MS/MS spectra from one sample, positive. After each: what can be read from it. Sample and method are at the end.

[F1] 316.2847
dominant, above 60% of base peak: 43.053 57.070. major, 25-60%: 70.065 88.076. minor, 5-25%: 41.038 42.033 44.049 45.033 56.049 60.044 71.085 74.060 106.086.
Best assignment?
Ion C18H38NO3+, likely [M+H]+ of C18H37NO3; structure open. Estimated probability 0.77. It comes off at 1.7 min.
Peak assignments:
  41.038 C3H5+
  42.033 C2H4N+
  43.053 C3H7+
  44.049 C2H6N+
  45.033 C2H5O+
  56.049 C3H6N+
  57.070 C4H9+
  60.044 C2H6NO+
  70.065 C4H8N+
  71.085 C5H11+
  74.060 C3H8NO+
  88.076 C4H10NO+
  106.086 C4H12NO2+

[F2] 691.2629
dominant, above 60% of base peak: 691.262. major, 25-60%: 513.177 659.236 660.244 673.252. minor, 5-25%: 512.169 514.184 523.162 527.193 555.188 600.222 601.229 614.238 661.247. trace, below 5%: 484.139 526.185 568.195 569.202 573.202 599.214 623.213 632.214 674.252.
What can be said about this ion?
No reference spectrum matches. Formula candidates: C38H40N2NaO9+, score 0.55; C31H47O15S+, score 0.12. If right, neutral C38H40N2O9, [M+Na]+. If C38H40N2NaO9+: fragments: 673.252 C38H38N2NaO8+, 659.236 C37H36N2NaO8+. Neutral losses: H2O to 673.252, CH4O to 659.236. It comes off at 1.6 min.

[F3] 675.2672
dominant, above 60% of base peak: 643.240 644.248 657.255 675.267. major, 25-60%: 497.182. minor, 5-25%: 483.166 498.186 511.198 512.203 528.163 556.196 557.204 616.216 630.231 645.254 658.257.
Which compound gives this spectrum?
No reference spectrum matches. Formula candidates: C34H43O14+, score 0.58. If right, neutral C34H42O14, [M+H]+. If C34H43O14+: fragments: 657.255 C34H41O13+, 643.240 C33H39O13+, 557.204 C29H33O11+, 483.166 C26H27O9+. Neutral losses: H2O to 657.255, CH4O to 643.240. It comes off at 1.7 min.

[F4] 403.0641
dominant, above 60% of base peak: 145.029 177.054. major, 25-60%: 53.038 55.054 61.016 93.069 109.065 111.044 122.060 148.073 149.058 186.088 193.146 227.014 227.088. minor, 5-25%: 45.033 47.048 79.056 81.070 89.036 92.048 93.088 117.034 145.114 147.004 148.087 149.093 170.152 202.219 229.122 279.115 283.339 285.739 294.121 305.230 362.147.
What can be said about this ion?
Ion C17H16NaO10+, likely [M+Na]+ of C17H16O10; structure open. This scan alone may not settle the call. Estimated probability 0.91. It comes off at 1.5 min.
Peak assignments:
  45.033 C2H5O+
  47.048 C2H7O+
  53.038 C4H5+
  55.054 C4H7+
  81.070 C6H9+
  93.069 C7H9+
  109.065 C7H9O+
  111.044 C6H7O2+
  117.034 C8H5O+
  145.029 C9H5O2+
  147.004 C6H4NaO3+
  149.058 C7H10NaO2+
  177.054 C10H9O3+
  227.014 C7H8NaO7+

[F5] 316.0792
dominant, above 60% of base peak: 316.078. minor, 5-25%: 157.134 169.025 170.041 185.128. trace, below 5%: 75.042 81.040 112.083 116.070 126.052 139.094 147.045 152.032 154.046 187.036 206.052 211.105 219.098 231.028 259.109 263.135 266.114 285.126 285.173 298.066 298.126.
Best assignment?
Ion formula probably C14H15NNaO6+. Estimated probability 0.59. It comes off at 1.3 min.
Structure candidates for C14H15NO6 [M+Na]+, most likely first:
  O=C(O)CCC(NC(=O)C=Cc1ccc(O)cc1)C(=O)O, p=10%
  O=C(O)CCC(NC(=O)CC(=O)c1ccccc1)C(=O)O (in silico), p=4%
  none of these, p=86%
Peak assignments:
  116.070 C5H10NO2+
  126.052 C4H9NNaO2+
  152.032 C5H7NNaO3+
  154.046 C5H9NNaO3+
  169.025 C9H6NaO2+
  170.041 C5H9NNaO4+
  187.036 C9H8NaO3+
  231.028 C12H7O5+ loss of C2H8NNaO
  298.066 C14H13NNaO5+ loss of H2O
  316.078 precursor

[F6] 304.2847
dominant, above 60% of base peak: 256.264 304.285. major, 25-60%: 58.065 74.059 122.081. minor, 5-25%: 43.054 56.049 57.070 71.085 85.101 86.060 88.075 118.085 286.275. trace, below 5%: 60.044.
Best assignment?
[M+H]+ of C17H37NO3; a weak lead is N,N-bis(2-hydroxyethyl)tridecan-1-amine oxide, CCCCCCCCCCCCC[N+]([O-])(CCO)CCO or something close to it. Class: Organonitrogen compounds. Estimated probability 0.56. It comes off at 1.6 min.
Structure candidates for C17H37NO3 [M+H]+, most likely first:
  N,N-bis(2-hydroxyethyl)tridecan-1-amine oxide, CCCCCCCCCCCCC[N+]([O-])(CCO)CCO, p=56%
  none of these, p=44%
Peak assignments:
  43.054 C3H7+
  56.049 C3H6N+
  57.070 C4H9+
  58.065 C3H8N+
  60.044 C2H6NO+
  71.085 C5H11+
  74.059 C3H8NO+
  85.101 C6H13+
  86.060 C4H8NO+
  88.075 C4H10NO+
  118.085 C5H12NO2+
  122.081 C4H12NO3+
  256.264 C16H34NO+ loss of CH4O2
  286.275 C17H36NO2+ loss of H2O
  304.285 precursor

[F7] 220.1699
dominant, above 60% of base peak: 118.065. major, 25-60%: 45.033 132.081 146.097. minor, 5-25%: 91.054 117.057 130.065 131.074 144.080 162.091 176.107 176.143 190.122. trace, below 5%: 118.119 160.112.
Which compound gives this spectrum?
Ion C14H22NO+, likely [M+H]+ of C14H21NO; structure open. Estimated probability 0.75. It comes off at 1.4 min.
Peak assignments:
  45.033 C2H5O+
  91.054 C7H7+
  118.065 C8H8N+
  132.081 C9H10N+ loss of C5H12O
  146.097 C10H12N+ loss of C4H10O
  160.112 C11H14N+ loss of C3H8O
  162.091 C10H12NO+ loss of C4H10
  176.107 C11H14NO+ loss of C3H8
  176.143 C12H18N+ loss of C2H4O
  190.122 C12H16NO+ loss of C2H6

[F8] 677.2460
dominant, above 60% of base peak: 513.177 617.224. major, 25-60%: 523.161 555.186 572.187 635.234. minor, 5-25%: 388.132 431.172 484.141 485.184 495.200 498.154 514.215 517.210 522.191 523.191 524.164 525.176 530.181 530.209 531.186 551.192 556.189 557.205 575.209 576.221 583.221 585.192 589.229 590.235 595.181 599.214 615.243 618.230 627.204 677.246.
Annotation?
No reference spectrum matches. Formula: undetermined. Neutral losses: C2H2O to 635.234, C2H4O2 to 617.224. It comes off at 1.6 min.

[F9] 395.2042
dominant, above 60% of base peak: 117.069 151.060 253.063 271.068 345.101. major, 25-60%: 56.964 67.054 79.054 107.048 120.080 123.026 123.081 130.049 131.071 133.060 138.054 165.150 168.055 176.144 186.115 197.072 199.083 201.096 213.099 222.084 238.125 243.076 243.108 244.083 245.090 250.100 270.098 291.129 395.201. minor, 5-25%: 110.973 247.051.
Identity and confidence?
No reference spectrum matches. Formula: undetermined. By mass alone: 130.049 C5H8NO3+, 120.080 C8H10N+, 79.054 C6H7+, 67.054 C5H7+. It comes off at 1.6 min.

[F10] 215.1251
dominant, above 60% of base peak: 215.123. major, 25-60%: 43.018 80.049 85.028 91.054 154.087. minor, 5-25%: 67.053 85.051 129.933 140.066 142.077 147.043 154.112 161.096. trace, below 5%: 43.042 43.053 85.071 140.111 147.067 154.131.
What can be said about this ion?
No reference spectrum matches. Formula: undetermined. By mass alone: 154.087 C8H12NO2+, 85.028 C4H5O2+, 80.049 C5H6N+, 43.053 C3H7+. It comes off at 1.3 min.

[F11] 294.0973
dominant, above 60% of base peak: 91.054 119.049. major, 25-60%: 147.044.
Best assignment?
Ion formula probably C14H16NO6+. Estimated probability 0.88. It comes off at 1.3 min.
Peak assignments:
  91.054 C7H7+
  119.049 C8H7O+
  147.044 C9H7O2+

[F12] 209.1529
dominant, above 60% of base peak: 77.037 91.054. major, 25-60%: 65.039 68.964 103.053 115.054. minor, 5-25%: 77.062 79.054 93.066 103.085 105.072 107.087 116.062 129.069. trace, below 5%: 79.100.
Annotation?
Ion C13H21O2+, likely [M+H]+ of C13H20O2; structure open. Estimated probability 0.81. It comes off at 1.4 min.
Peak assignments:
  65.039 C5H5+
  77.037 C6H5+
  79.054 C6H7+
  91.054 C7H7+
  103.053 C8H7+
  129.069 C10H9+ loss of C3H12O2

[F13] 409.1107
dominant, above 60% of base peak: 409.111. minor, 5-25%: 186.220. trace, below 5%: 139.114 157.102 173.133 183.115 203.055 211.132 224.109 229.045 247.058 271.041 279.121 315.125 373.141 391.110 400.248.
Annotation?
Ion formula probably C17H22NaO10+. This scan alone may not settle the call. It comes off at 1.3 min.

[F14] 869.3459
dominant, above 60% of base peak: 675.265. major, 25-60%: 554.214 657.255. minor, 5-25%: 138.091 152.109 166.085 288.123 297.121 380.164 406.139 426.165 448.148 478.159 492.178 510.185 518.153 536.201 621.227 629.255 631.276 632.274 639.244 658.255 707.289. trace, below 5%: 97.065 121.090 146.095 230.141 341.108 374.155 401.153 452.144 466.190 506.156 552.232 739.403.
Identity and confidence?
Ion C42H53N4O16+, likely [M+H]+ of C42H52N4O16; structure open. Class: Tetrapyrroles and derivatives. Estimated probability 0.88. It comes off at 1.6 min.
Peak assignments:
  97.065 C6H9O+
  138.091 C8H12NO+
  288.123 C16H18NO4+
  297.121 C17H17N2O3+
  406.139 C22H20N3O5+
  426.165 C22H24N3O6+
  448.148 C24H22N3O6+
  478.159 C25H24N3O7+
  506.156 C26H24N3O8+
  510.185 C26H28N3O8+
  518.153 C27H24N3O8+
  552.232 C29H34N3O8+
  639.244 C34H39O12+

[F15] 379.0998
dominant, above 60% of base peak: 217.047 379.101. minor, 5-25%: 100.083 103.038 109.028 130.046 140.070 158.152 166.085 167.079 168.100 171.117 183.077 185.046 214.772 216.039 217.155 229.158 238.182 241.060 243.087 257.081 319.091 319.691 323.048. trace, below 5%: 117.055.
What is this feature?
Ion C16H20NaO9+, likely [M+Na]+ of C16H20O9; structure open. Estimated probability 0.73. It comes off at 1.3 min.
Structure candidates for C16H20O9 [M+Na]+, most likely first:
  Gentiopicroside, C=CC1C2=CCOC(=O)C2=COC1OC1OC(CO)C(O)C(O)C1O, p=10%
  none of these, p=90%
Peak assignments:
  103.038 C4H7O3+
  109.028 C6H5O2+
  117.055 C5H9O3+
  171.117 C13H15+
  183.077 C11H12NaO+
  217.047 C10H10NaO4+
  243.087 C11H15O6+
  257.081 C15H13O4+

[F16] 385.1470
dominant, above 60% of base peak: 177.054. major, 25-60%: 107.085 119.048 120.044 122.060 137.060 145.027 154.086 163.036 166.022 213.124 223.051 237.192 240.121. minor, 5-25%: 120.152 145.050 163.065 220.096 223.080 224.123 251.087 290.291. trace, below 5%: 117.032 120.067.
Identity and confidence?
Ion C16H26NaO9+, likely [M+Na]+ of C16H26O9; structure open. This ion alone may not settle the call. Estimated probability 0.89. It comes off at 1.4 min.
Peak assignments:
  107.085 C8H11+
  117.032 C6H6NaO+
  119.048 C8H7O+
  137.060 C8H9O2+
  145.027 C9H5O2+
  145.050 C6H9O4+
  163.036 C7H8NaO3+
  177.054 C10H9O3+
  213.124 C13H18NaO+
  223.080 C8H15O7+
  251.087 C11H16NaO5+

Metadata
Species: Thapsia garganica
Preparation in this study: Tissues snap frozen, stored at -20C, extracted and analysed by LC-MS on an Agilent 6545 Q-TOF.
Project: Thapsia Chemical Defense
